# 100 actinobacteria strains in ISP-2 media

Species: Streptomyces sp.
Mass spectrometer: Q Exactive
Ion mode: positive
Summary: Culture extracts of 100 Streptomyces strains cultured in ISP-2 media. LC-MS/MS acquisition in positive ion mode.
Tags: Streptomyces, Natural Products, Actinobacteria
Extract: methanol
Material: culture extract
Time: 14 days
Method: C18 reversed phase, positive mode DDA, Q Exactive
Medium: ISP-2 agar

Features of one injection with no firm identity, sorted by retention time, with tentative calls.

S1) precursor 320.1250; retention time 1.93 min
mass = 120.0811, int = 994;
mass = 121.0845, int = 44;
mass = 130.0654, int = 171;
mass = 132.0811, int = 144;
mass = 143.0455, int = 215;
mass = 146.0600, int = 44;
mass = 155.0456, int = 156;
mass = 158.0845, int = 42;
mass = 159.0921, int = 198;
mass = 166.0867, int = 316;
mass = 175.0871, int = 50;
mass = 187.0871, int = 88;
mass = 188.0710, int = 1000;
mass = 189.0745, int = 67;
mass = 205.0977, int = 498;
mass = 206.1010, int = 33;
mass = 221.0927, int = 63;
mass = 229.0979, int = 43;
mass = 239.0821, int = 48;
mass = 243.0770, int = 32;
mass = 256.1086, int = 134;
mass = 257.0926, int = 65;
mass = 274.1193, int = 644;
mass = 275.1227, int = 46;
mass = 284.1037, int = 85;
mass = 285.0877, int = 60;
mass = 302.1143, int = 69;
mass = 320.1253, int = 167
[M+H]+ of C15H17N3O5; a weak lead is aspartyltryptophan, NC(CC(=O)O)C(=O)NC(Cc1c[nH]c2ccccc12)C(=O)O or something close to it.
Assigned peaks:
- 320.1253: precursor
- 302.1143: C15H16N3O4+
- 285.0877: C15H13N2O4+
- 284.1037: C15H14N3O3+
- 274.1193: C14H16N3O3+
- 257.0926: C14H13N2O3+
- 256.1086: C14H14N3O2+
- 239.0821: C14H11N2O2+
- 229.0979: C13H13N2O2+
- 221.0927: C11H13N2O3+
- 205.0977: C11H13N2O2+
- 188.0710: C11H10NO2+
- 187.0871: C11H11N2O+
- 175.0871: C10H11N2O+
- 166.0867: C9H12NO2+
- 159.0921: C10H11N2+
- 155.0456: C6H7N2O3+
- 146.0600: C9H8NO+
- 143.0455: C5H7N2O3+
- 132.0811: C9H10N+
- 130.0654: C9H8N+
- 120.0811: C8H10N+
Ranked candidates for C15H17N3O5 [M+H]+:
- 20% aspartyltryptophan, NC(CC(=O)O)C(=O)NC(Cc1c[nH]c2ccccc12)C(=O)O
- 80% not listed

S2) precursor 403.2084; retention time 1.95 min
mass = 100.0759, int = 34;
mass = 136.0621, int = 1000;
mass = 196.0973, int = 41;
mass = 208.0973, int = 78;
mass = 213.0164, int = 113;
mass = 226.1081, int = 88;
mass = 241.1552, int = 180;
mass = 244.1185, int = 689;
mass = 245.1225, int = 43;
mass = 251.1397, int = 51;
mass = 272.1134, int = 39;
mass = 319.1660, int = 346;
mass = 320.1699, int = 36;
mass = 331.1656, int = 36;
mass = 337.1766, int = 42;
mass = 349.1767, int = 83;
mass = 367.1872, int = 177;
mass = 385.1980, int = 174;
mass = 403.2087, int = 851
Ion C18H31N2O8+, likely [M+H]+ of C18H30N2O8; structure open. A better scan would help confirm this.
Assigned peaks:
- 403.2087: precursor
- 385.1980: C18H29N2O7+
- 367.1872: C18H27N2O6+
- 349.1767: C18H25N2O5+
- 337.1766: C17H25N2O5+
- 319.1660: C17H23N2O4+
- 251.1397: C13H19N2O3+
- 244.1185: C11H18NO5+
- 241.1552: C12H21N2O3+
- 226.1081: C11H16NO4+
- 208.0973: C11H14NO3+
- 196.0973: C10H14NO3+

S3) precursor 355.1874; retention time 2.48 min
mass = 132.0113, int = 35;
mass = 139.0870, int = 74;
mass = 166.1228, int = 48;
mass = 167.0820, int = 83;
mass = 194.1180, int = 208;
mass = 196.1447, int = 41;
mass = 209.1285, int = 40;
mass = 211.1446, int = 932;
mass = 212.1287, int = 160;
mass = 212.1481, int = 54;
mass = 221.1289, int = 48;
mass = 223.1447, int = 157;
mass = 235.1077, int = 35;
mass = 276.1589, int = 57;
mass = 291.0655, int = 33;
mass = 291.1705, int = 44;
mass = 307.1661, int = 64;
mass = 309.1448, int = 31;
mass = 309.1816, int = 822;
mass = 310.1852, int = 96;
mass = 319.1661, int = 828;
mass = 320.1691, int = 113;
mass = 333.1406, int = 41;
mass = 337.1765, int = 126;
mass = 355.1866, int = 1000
[M+H]+ of C17H26N2O6; a weak lead is CC(C)CC1C(=O)N2CCCC2C2(O)OC(C(=O)O)(C(C)C)C(=O)N12 or something close to it.
Assigned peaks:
- 355.1866: precursor
- 337.1765: C17H25N2O5+
- 319.1661: C17H23N2O4+
- 309.1816: C16H25N2O4+
- 307.1661: C16H23N2O4+
- 291.1705: C16H23N2O3+
- 276.1589: C16H22NO3+
- 223.1447: C12H19N2O2+
- 221.1289: C12H17N2O2+
- 212.1287: C11H18NO3+
- 211.1446: C11H19N2O2+
- 209.1285: C11H17N2O2+
- 194.1180: C11H16NO2+
- 167.0820: C8H11N2O2+
- 166.1228: C10H16NO+
- 139.0870: C7H11N2O+
Ranked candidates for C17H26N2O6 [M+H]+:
- 27% CC(C)CC1C(=O)N2CCCC2C2(O)OC(C(=O)O)(C(C)C)C(=O)N12
- 73% not listed

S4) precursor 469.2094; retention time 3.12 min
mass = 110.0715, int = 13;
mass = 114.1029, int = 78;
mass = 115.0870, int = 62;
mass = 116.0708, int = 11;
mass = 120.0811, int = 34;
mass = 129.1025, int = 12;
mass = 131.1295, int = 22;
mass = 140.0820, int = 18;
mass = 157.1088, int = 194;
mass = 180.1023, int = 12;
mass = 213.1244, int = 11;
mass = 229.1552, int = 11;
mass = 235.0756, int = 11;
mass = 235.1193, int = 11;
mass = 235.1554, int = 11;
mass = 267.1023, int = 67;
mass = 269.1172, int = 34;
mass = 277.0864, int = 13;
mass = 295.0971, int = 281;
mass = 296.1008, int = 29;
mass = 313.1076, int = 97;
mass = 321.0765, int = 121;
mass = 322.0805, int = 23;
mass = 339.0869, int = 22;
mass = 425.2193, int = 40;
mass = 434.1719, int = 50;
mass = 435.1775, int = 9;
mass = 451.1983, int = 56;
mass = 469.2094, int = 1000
Ion C24H29N4O6+, likely [M+H]+ of C24H28N4O6; structure open.
Assigned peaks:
- 469.2094: precursor
- 451.1983: C24H27N4O5+
- 434.1719: C24H24N3O5+
- 425.2193: C23H29N4O4+
- 339.0869: C19H15O6+
- 321.0765: C19H13O5+
- 313.1076: C18H17O5+
- 295.0971: C18H15O4+
- 277.0864: C18H13O3+
- 269.1172: C17H17O3+
- 267.1023: C17H15O3+
- 180.1023: C10H14NO2+
- 157.1088: C6H13N4O+
- 140.0820: C6H10N3O+
- 131.1295: C5H15N4+
- 129.1025: C6H13N2O+
- 120.0811: C8H10N+
- 115.0870: C5H11N2O+
- 114.1029: C5H12N3+
- 110.0715: C5H8N3+

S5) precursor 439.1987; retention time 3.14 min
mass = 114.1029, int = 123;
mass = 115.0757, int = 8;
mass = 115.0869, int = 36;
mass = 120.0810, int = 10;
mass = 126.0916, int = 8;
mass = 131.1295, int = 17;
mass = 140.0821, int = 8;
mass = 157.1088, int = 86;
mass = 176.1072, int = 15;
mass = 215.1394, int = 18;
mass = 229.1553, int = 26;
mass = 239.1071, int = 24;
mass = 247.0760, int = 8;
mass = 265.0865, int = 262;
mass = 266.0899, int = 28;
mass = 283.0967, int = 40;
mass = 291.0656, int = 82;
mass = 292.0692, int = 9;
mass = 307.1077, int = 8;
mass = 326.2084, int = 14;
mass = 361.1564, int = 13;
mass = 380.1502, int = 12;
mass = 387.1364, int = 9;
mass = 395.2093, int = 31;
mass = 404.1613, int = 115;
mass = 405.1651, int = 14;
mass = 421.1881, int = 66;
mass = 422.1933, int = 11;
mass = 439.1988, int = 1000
Ion C23H27N4O5+, likely [M+H]+ of C23H26N4O5; structure open.
Assigned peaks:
- 439.1988: precursor
- 421.1881: C23H25N4O4+
- 404.1613: C23H22N3O4+
- 395.2093: C22H27N4O3+
- 380.1502: C22H22NO5+
- 361.1564: C22H21N2O3+
- 291.0656: C18H11O4+
- 283.0967: C17H15O4+
- 265.0865: C17H13O3+
- 239.1071: C16H15O2+
- 229.1553: C11H21N2O3+
- 215.1394: C10H19N2O3+
- 176.1072: C11H14NO+
- 157.1088: C6H13N4O+
- 131.1295: C5H15N4+
- 115.0869: C5H11N2O+
- 114.1029: C5H12N3+
Ranked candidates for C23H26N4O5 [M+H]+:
- 9% NC(N)=NCCCCNC(=O)C=Cc1ccc2c(c1)C(C(=O)O)C(c1ccc(O)cc1)O2
- 9% NC(N)=NCCCCNC(=O)C1c2cc(C=CC(=O)O)ccc2OC1c1ccc(O)cc1
- 3% N=C(N)NCCCCNC(=O)C1C(=Cc2ccc(O)cc2)C(=O)OC1c1ccc(O)cc1 (in silico)
- 79% not listed

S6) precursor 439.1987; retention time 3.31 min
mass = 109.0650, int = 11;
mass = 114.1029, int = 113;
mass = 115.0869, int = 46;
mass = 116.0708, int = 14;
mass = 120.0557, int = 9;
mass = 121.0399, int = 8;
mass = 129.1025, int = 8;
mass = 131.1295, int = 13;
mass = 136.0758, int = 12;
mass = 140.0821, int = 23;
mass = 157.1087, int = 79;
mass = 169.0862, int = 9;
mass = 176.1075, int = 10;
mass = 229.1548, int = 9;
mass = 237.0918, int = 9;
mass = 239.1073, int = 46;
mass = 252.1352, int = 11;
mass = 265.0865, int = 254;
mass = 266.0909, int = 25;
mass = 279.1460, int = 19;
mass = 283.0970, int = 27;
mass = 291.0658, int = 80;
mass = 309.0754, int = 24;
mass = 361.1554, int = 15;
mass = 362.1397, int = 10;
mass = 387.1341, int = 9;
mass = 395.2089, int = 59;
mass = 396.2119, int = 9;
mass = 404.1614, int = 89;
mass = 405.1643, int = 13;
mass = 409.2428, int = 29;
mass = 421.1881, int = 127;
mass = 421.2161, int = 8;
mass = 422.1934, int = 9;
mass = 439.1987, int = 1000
Ion C23H27N4O5+, likely [M+H]+ of C23H26N4O5; structure open.
Assigned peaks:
- 439.1987: precursor
- 421.1881: C23H25N4O4+
- 404.1614: C23H22N3O4+
- 395.2089: C22H27N4O3+
- 362.1397: C22H20NO4+
- 361.1554: C22H21N2O3+
- 309.0754: C18H13O5+
- 291.0658: C18H11O4+
- 283.0970: C17H15O4+
- 279.1460: C13H19N4O3+
- 265.0865: C17H13O3+
- 252.1352: C12H18N3O3+
- 239.1073: C16H15O2+
- 157.1087: C6H13N4O+
- 140.0821: C6H10N3O+
- 136.0758: C8H10NO+
- 131.1295: C5H15N4+
- 116.0708: C5H10NO2+
- 115.0869: C5H11N2O+
- 114.1029: C5H12N3+
- 109.0650: C7H9O+
Ranked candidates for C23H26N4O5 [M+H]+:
- 9% NC(N)=NCCCCNC(=O)C=Cc1ccc2c(c1)C(C(=O)O)C(c1ccc(O)cc1)O2
- 9% NC(N)=NCCCCNC(=O)C1c2cc(C=CC(=O)O)ccc2OC1c1ccc(O)cc1
- 3% N=C(N)NCCCCNC(=O)C1C(=Cc2ccc(O)cc2)C(=O)OC1c1ccc(O)cc1 (in silico)
- 79% not listed

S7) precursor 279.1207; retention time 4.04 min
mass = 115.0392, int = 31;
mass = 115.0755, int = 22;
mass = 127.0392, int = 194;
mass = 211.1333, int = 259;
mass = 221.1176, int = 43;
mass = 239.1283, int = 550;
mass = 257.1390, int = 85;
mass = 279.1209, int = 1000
Ion formula probably C13H20NaO5+. This ion alone may not settle the call.
Assigned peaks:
- 279.1209: precursor
- 239.1283: C13H19O4+
- 221.1176: C13H17O3+
- 211.1333: C12H19O3+
- 127.0392: C6H7O3+
- 115.0392: C5H7O3+

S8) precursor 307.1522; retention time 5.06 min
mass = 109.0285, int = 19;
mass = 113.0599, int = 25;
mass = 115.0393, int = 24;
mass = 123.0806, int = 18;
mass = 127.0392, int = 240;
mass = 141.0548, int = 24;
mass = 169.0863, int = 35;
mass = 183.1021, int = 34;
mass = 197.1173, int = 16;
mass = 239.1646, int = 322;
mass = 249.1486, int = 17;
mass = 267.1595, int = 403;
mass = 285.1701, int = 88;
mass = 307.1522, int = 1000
Ion formula probably C15H24NaO5+.
Assigned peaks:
- 307.1522: precursor
- 267.1595: C15H23O4+
- 249.1486: C15H21O3+
- 239.1646: C14H23O3+
- 183.1021: C10H15O3+
- 169.0863: C9H13O3+
- 141.0548: C7H9O3+
- 127.0392: C6H7O3+
- 123.0806: C8H11O+
- 115.0393: C5H7O3+
- 113.0599: C6H9O2+
- 109.0285: C6H5O2+

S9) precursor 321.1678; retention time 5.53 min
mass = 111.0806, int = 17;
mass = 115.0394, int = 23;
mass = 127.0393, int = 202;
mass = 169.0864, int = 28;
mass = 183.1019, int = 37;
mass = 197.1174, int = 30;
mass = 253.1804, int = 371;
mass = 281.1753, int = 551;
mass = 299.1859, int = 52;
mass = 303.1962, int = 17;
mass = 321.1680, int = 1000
Ion formula probably C16H26NaO5+.
Assigned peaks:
- 321.1680: precursor
- 281.1753: C16H25O4+
- 253.1804: C15H25O3+
- 197.1174: C11H17O3+
- 183.1019: C10H15O3+
- 169.0864: C9H13O3+
- 127.0393: C6H7O3+
- 115.0394: C5H7O3+

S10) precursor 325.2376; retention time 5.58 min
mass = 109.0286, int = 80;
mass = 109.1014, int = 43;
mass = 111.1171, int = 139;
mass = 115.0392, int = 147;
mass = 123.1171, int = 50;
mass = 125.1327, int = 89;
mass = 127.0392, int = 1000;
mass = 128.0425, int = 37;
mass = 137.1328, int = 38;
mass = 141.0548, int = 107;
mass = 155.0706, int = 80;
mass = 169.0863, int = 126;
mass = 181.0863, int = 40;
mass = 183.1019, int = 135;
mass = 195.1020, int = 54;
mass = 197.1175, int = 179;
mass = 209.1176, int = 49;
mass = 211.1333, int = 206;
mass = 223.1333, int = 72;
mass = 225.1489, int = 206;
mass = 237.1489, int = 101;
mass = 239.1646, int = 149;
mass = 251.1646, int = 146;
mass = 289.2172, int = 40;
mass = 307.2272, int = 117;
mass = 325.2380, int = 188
Ion C19H33O4+, likely [M+H]+ of C19H32O4; structure open.
Assigned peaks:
- 325.2380: precursor
- 307.2272: C19H31O3+
- 289.2172: C19H29O2+
- 251.1646: C15H23O3+
- 239.1646: C14H23O3+
- 237.1489: C14H21O3+
- 225.1489: C13H21O3+
- 223.1333: C13H19O3+
- 211.1333: C12H19O3+
- 209.1176: C12H17O3+
- 197.1175: C11H17O3+
- 195.1020: C11H15O3+
- 183.1019: C10H15O3+
- 169.0863: C9H13O3+
- 155.0706: C8H11O3+
- 141.0548: C7H9O3+
- 127.0392: C6H7O3+
- 125.1327: C9H17+
- 123.1171: C9H15+
- 115.0392: C5H7O3+
- 111.1171: C8H15+
- 109.1014: C8H13+
- 109.0286: C6H5O2+

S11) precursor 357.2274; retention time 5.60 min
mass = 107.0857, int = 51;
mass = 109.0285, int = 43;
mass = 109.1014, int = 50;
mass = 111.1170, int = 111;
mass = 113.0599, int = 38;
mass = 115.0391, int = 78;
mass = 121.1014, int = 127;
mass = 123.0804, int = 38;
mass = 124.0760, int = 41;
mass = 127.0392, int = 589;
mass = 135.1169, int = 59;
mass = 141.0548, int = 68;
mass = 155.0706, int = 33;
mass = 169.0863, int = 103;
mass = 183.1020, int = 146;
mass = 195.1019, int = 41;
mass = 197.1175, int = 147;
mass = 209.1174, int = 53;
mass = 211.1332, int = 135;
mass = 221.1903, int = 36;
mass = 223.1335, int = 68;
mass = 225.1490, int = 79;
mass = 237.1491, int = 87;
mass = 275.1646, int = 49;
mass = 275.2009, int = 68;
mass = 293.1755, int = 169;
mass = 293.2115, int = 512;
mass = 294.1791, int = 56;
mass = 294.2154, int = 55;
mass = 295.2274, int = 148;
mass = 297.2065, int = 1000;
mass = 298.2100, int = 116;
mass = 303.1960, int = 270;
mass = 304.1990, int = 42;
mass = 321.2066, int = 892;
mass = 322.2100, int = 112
Ion C19H33O6+, likely [M+H]+ of C19H32O6; structure open.
Assigned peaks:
- 321.2066: C19H29O4+
- 303.1960: C19H27O3+
- 297.2065: C17H29O4+
- 295.2274: C18H31O3+
- 293.2115: C18H29O3+
- 293.1755: C17H25O4+
- 275.2009: C18H27O2+
- 275.1646: C17H23O3+
- 237.1491: C14H21O3+
- 225.1490: C13H21O3+
- 223.1335: C13H19O3+
- 211.1332: C12H19O3+
- 209.1174: C12H17O3+
- 197.1175: C11H17O3+
- 195.1019: C11H15O3+
- 183.1020: C10H15O3+
- 169.0863: C9H13O3+
- 141.0548: C7H9O3+
- 135.1169: C10H15+
- 127.0392: C6H7O3+
- 121.1014: C9H13+
- 115.0391: C5H7O3+
- 111.1170: C8H15+
- 109.1014: C8H13+
- 109.0285: C6H5O2+
- 107.0857: C8H11+

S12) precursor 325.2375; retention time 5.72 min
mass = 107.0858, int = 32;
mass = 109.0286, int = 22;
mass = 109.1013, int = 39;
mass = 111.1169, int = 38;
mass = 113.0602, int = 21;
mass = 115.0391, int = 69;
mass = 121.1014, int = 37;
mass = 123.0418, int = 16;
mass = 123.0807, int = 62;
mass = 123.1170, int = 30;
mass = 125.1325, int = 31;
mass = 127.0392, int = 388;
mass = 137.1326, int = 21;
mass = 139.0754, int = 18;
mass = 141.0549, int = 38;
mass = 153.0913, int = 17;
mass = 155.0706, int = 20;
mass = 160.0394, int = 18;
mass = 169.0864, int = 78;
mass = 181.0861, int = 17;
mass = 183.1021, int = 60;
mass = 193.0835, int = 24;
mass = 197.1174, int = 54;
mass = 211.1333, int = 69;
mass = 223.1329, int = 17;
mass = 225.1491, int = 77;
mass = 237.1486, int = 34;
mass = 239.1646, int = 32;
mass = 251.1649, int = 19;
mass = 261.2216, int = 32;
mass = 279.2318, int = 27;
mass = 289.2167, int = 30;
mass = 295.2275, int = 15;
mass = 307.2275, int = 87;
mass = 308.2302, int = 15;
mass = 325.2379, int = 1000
Ion C19H33O4+, likely [M+H]+ of C19H32O4; structure open.
Assigned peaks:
- 325.2379: precursor
- 307.2275: C19H31O3+
- 289.2167: C19H29O2+
- 279.2318: C18H31O2+
- 261.2216: C18H29O+
- 251.1649: C15H23O3+
- 239.1646: C14H23O3+
- 237.1486: C14H21O3+
- 225.1491: C13H21O3+
- 223.1329: C13H19O3+
- 211.1333: C12H19O3+
- 197.1174: C11H17O3+
- 183.1021: C10H15O3+
- 181.0861: C10H13O3+
- 169.0864: C9H13O3+
- 155.0706: C8H11O3+
- 153.0913: C9H13O2+
- 141.0549: C7H9O3+
- 139.0754: C8H11O2+
- 137.1326: C10H17+
- 127.0392: C6H7O3+
- 125.1325: C9H17+
- 123.1170: C9H15+
- 123.0807: C8H11O+
- 121.1014: C9H13+
- 115.0391: C5H7O3+
- 113.0602: C6H9O2+
- 111.1169: C8H15+
- 109.1013: C8H13+
- 109.0286: C6H5O2+
- 107.0858: C8H11+

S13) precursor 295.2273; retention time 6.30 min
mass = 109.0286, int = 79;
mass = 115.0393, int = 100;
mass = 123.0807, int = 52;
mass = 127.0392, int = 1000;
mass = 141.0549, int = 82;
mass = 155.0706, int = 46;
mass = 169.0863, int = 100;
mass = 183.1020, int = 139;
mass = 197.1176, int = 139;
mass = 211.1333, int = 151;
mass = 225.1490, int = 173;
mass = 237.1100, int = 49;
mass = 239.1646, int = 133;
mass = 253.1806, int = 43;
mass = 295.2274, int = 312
Ion C18H31O3+, likely [M+H]+ of C18H30O3; structure open.
Assigned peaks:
- 295.2274: precursor
- 253.1806: C15H25O3+
- 239.1646: C14H23O3+
- 225.1490: C13H21O3+
- 211.1333: C12H19O3+
- 197.1176: C11H17O3+
- 183.1020: C10H15O3+
- 169.0863: C9H13O3+
- 155.0706: C8H11O3+
- 141.0549: C7H9O3+
- 127.0392: C6H7O3+
- 123.0807: C8H11O+
- 115.0393: C5H7O3+
- 109.0286: C6H5O2+

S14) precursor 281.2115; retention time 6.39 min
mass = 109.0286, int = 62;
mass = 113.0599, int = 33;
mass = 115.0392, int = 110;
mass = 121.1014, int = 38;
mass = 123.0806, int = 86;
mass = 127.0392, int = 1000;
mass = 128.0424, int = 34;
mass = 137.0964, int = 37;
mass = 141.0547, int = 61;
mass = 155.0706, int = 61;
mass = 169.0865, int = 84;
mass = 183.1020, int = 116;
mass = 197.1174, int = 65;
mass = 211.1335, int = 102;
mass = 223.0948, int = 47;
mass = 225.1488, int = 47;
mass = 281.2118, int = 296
Ion C17H29O3+, likely [M+H]+ of C17H28O3; structure open.
Assigned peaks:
- 281.2118: precursor
- 225.1488: C13H21O3+
- 211.1335: C12H19O3+
- 197.1174: C11H17O3+
- 183.1020: C10H15O3+
- 169.0865: C9H13O3+
- 155.0706: C8H11O3+
- 141.0547: C7H9O3+
- 127.0392: C6H7O3+
- 123.0806: C8H11O+
- 115.0392: C5H7O3+
- 109.0286: C6H5O2+
Ranked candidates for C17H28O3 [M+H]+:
- 18% 4-dodec-11-enyl-3-hydroxy-2-methyl-2H-furan-5-one, C=CCCCCCCCCCCC1=C(O)C(C)OC1=O
- 82% not listed

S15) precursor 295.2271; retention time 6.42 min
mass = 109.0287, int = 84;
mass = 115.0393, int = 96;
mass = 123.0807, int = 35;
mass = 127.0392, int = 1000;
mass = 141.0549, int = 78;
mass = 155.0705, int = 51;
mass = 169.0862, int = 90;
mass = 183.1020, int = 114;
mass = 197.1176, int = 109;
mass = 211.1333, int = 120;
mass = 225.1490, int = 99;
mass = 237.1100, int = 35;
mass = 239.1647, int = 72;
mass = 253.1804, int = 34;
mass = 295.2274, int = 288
Ion C18H31O3+, likely [M+H]+ of C18H30O3; structure open.
Assigned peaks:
- 295.2274: precursor
- 239.1647: C14H23O3+
- 225.1490: C13H21O3+
- 211.1333: C12H19O3+
- 197.1176: C11H17O3+
- 183.1020: C10H15O3+
- 169.0862: C9H13O3+
- 155.0705: C8H11O3+
- 141.0549: C7H9O3+
- 127.0392: C6H7O3+
- 115.0393: C5H7O3+
- 109.0287: C6H5O2+

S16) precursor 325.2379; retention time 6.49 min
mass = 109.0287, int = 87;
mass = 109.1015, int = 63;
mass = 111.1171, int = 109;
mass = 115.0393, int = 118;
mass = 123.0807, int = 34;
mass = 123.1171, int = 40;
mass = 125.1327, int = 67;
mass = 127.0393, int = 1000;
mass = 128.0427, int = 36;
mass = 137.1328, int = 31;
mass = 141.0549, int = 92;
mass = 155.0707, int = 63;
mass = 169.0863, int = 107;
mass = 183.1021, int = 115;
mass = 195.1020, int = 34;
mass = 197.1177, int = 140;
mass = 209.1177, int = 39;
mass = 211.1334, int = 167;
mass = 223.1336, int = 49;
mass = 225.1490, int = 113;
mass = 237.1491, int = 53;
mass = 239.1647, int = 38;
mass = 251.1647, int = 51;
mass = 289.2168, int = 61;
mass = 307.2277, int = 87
Ion C19H33O4+, likely [M+H]+ of C19H32O4; structure open.
Assigned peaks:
- 307.2277: C19H31O3+
- 289.2168: C19H29O2+
- 251.1647: C15H23O3+
- 237.1491: C14H21O3+
- 225.1490: C13H21O3+
- 223.1336: C13H19O3+
- 211.1334: C12H19O3+
- 197.1177: C11H17O3+
- 183.1021: C10H15O3+
- 169.0863: C9H13O3+
- 155.0707: C8H11O3+
- 141.0549: C7H9O3+
- 127.0393: C6H7O3+
- 125.1327: C9H17+
- 123.1171: C9H15+
- 115.0393: C5H7O3+
- 111.1171: C8H15+
- 109.1015: C8H13+
- 109.0287: C6H5O2+
